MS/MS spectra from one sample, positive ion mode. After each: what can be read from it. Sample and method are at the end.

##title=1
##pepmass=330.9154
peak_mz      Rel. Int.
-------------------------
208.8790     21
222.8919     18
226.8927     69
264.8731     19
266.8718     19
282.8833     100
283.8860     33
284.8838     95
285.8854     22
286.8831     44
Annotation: Likely inorganic or metal-containing ion. Retention 613 s.

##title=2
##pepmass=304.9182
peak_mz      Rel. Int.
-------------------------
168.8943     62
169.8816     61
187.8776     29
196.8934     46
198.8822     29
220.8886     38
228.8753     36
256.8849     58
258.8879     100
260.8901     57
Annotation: Likely inorganic or metal-containing ion. Retention 612 s.

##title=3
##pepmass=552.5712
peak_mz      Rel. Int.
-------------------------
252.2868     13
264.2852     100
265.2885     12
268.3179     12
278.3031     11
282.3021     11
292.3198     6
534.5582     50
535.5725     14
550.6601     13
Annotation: C36H74NO2+; most likely C36H73NO2 as [M+H]+. No structure assigned. Some main peaks are unassigned, so the spectrum may be mixed. Retention 572 s.

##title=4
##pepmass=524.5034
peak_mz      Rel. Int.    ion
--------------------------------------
252.2675     7            C17H34N+
264.2679     100          C18H34N+
265.2721     17
282.2795     14
488.4815     6
506.4924     32
507.4958     8
Annotation: A weak lead: Cer 33:1;O2, C33H65NO3, [M+H]+. Retention 536 s.

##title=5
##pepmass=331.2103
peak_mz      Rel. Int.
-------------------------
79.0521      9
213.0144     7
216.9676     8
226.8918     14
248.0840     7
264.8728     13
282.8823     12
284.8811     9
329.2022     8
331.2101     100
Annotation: Unassigned. Retention 681 s.

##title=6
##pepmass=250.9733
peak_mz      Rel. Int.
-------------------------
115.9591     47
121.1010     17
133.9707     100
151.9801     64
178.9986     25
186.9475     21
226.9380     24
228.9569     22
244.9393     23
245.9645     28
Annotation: Likely inorganic or metal-containing ion. Retention 666 s.

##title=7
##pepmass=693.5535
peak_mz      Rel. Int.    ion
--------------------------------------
109.1003     8            C8H13+
266.2876     18
326.3040     21           C20H40NO2+
534.5233     12
550.5123     8
552.5313     100          C35H70NO3+ (loss of C2H8NO4P)
553.5367     33
554.5469     7            C35H72NO3+ (loss of C2H6NO4P)
676.5618     8
693.5523     9            precursor
Annotation: Probably PE-Cer 35:0;O3, C37H77N2O7P, as [M+H]+. Retention 708 s.

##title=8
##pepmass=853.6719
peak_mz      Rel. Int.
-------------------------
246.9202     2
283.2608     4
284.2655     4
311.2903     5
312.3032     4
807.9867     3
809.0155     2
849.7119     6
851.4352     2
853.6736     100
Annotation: Composition C48H94NaO10+; not identified further. This ion alone may not settle the call. Retention 706 s.

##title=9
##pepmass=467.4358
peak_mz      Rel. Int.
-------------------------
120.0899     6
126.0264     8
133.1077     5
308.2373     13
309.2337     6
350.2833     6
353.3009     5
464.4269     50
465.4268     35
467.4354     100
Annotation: No annotation. Retention 721 s.

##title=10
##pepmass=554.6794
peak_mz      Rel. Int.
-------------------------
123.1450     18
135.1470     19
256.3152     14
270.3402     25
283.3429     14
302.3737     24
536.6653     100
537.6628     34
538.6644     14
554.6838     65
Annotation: Precursor loses H2O to 536.6653. Retention 592 s.

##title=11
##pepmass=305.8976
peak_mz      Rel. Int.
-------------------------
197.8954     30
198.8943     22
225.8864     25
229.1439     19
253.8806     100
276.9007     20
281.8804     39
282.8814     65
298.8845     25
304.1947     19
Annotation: Likely inorganic or metal-containing ion. Retention 675 s.

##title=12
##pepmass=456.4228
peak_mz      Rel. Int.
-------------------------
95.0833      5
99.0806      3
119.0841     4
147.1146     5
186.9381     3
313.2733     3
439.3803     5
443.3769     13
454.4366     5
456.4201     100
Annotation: No confident match or formula. Retention 708 s.

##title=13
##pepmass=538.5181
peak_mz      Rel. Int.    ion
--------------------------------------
252.2690     6
264.2671     100          C18H34N+
265.2701     15
282.2809     9
502.4948     6            C34H64NO+ (loss of 2 H2O)
520.5084     35
521.5154     5
Annotation: A weak lead: Cer 34:1;O2, C34H67NO3, [M+H]+. This scan alone may not settle the call. Retention 556 s.

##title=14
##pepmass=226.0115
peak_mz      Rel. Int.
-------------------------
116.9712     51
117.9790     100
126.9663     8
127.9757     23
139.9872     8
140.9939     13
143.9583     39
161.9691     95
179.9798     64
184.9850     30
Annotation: Likely inorganic or metal-containing ion. Retention 611 s.

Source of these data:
Organism: Homo sapiens
Mass spectrometer: maXis
Method: maXis QTOF LC-MS
Study: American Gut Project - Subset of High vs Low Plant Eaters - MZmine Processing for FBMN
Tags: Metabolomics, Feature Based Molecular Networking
